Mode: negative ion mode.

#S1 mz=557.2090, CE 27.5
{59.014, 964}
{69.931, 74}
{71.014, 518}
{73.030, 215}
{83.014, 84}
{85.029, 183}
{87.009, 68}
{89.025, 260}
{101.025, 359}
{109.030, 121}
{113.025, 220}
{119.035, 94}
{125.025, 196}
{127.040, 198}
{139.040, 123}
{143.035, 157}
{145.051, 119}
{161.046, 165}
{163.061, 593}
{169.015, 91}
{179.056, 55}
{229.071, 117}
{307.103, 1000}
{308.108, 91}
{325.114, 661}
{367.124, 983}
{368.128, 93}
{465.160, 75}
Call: Ranked ion formulas (unconfirmed): C22H37O16- (score 0.75, explains 100%); C23H33N4O12- (score 0.18, explains 100%). The first would be C21H36O14 as [M+HCOO]-. If C22H37O16-: main product ions: 465.160 C19H29O13-, 367.124 C14H23O11-, 325.114 C12H21O10-, 307.103 C12H19O9-, 229.071 C10H13O6-, 179.056 C6H11O6-, 169.015 C7H5O5-, 163.061 C6H11O5-, 161.046 C6H9O5-, 145.051 C6H9O4-, 143.035 C6H7O4-, 139.040 C7H7O3-, 127.040 C6H7O3-, 125.025 C6H5O3-, 119.035 C4H7O4-, 113.025 C5H5O3-, 109.030 C6H5O2-, 101.025 C4H5O3-, 89.025 C3H5O3-, 87.009 C3H3O3-, 85.029 C4H5O2-, 83.014 C4H3O2-, 73.030 C3H5O2-, 71.014 C3H3O2-, 59.014 C2H3O2-.

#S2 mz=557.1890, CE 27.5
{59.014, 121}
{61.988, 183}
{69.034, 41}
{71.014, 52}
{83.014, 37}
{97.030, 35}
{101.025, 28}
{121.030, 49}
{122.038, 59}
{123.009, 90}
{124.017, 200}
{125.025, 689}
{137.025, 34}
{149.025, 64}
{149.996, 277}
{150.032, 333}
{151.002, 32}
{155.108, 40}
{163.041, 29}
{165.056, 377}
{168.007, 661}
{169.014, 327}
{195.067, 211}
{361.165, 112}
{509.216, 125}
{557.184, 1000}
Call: Fragments with one fitting formula: 155.108 C9H15O2-, 125.025 C6H5O3-, 97.030 C5H5O2-, 83.014 C4H3O2-, 71.014 C3H3O2-, 69.034 C4H5O-, 59.014 C2H3O2-.

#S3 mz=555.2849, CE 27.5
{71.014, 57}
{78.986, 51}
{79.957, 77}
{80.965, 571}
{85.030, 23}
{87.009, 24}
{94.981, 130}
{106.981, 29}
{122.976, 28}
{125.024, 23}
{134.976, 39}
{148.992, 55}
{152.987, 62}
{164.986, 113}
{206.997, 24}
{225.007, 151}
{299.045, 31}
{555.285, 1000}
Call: A weak lead: SQMG 16:0, C25H48O11S, [M-H]-. Estimated probability 0.62.
Annotated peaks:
555.285: C25H47O11S- (precursor)
299.045: C9H15O9S-
225.007: C6H9O7S-
206.997: C6H7O6S-
164.986: C4H5O5S-
152.987: C3H5O5S-
148.992: C4H5O4S-
134.976: C3H3O4S-
125.024: C6H5O3-
122.976: C2H3O4S-
106.981: C2H3O3S-
94.981: CH3O3S-
87.009: C3H3O3-
85.030: C4H5O2-
80.965: HO3S-
78.986: CH3O2S-
71.014: C3H3O2-

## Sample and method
Species named by the depositors: Quercus aliena var. acutiserrata
MS platform: Q Exactive
Title: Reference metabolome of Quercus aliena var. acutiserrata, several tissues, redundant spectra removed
